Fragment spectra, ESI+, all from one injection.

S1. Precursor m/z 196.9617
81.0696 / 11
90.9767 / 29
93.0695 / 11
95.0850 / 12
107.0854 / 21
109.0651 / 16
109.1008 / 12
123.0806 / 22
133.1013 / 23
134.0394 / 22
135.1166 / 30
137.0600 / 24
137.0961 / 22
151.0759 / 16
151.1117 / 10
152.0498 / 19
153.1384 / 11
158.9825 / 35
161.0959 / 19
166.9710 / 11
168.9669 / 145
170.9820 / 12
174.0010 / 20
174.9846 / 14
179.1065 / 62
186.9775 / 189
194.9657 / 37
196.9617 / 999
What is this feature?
Precursor loses CO to 168.9669. RT = 34 s

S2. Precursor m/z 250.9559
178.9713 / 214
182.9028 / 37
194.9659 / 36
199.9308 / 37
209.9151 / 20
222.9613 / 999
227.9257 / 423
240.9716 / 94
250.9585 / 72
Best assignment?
Reads as inorganic or metal-containing ion. Estimated probability 0.80. RT = 34 s

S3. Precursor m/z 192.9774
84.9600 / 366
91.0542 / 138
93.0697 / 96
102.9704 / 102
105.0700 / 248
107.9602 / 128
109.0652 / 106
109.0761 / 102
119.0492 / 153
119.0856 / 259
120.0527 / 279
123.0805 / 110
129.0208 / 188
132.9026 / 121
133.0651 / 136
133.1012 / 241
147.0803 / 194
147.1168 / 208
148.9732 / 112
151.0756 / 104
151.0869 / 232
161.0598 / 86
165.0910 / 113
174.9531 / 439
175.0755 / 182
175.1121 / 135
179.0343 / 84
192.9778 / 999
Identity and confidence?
Reads as calcium adduct ion (CaC3H4N3O3Na+). This scan alone may not settle the call. Estimated probability 0.74. RT = 34 s

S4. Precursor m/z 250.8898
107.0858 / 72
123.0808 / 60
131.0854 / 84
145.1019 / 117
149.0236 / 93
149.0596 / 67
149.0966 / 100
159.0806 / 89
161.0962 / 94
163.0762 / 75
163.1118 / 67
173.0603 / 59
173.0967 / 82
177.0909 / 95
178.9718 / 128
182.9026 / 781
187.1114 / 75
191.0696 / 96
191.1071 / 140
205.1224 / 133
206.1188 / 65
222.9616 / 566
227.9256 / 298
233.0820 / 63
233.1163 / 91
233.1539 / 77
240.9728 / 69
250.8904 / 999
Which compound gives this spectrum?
Not annotated. RT = 35 s

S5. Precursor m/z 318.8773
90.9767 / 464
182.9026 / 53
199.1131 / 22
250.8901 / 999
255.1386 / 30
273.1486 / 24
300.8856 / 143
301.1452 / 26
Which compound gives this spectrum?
Reads as inorganic or metal-containing ion. Estimated probability 0.80. RT = 36 s

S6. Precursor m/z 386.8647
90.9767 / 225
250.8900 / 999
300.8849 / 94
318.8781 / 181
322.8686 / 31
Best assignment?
Reads as inorganic or metal-containing ion. Estimated probability 0.80. RT = 36 s

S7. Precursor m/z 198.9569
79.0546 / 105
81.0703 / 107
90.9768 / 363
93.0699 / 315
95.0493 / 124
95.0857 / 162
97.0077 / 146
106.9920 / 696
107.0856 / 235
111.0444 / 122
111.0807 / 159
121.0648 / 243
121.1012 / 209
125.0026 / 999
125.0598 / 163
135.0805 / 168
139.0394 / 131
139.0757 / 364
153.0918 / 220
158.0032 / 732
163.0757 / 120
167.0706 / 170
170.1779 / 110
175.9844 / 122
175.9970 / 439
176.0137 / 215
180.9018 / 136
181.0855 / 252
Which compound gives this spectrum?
Reads as inorganic or metal-containing ion. This scan alone may not settle the call. Estimated probability 0.75. RT = 37 s

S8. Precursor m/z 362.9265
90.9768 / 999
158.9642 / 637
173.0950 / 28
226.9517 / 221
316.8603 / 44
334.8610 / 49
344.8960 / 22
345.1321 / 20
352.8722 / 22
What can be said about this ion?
Reads as inorganic or metal-containing ion. Estimated probability 0.80. RT = 38 s

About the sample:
Instrument: Q Exactive
Study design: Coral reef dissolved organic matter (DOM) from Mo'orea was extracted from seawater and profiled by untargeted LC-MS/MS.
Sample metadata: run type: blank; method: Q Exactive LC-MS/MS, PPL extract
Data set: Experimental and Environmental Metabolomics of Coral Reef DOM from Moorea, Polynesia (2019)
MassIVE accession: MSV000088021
